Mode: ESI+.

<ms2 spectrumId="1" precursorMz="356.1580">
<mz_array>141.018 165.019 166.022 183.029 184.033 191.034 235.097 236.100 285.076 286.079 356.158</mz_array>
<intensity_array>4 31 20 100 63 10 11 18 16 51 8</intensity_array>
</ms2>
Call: [M+H]+ of C21H22O5; a weak lead is CC(C)=CCCc1c(O)cc(O)c2c1OC(c1ccc(O)cc1)CC2=O or something close to it. Class: Flavonoids. What was isolated is the M+1 isotope of that ion. Confidence 0.51. Elutes at 11.1 min.

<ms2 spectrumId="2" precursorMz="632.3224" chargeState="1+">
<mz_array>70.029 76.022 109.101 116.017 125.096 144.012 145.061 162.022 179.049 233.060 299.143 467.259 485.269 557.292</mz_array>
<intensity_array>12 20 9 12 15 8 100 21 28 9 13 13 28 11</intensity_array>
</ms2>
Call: Precursor loses C2H5NO2 to 557.292. Fragments with one fitting formula: 145.061 C5H9N2O3+, 125.096 C8H13O+, 109.101 C8H13+, 70.029 C3H4NO+. Elutes at 10.8 min.

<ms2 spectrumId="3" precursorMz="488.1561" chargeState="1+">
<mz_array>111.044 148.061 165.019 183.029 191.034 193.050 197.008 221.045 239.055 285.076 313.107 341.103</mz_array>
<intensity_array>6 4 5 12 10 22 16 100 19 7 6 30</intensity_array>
<label>"C6H7O2+" "C5H10NO4+" "C8H5O4+" "C8H7O5+" "C10H7O4+" "C10H9O4+" "C8H5O6+" "C11H9O5+" "C11H11O6+" "C16H13O5+" "C18H17O5+" "C19H17O6+"</label>
</ms2>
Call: Tentative composition C24H26NO10+. Confidence 0.70. Elutes at 10.7 min.

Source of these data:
Sample origin: Solanum lycopersicum
Acquired on: Q Exactive
Preparation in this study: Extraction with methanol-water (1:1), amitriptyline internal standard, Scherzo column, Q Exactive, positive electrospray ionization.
Run details: extract: methanol-water (1:1); material: Core; method: Scherzo column, positive ESI, Q Exactive
Dataset: Tomato Endophyte Positive Mode
Keywords: Tomato, Endophyte
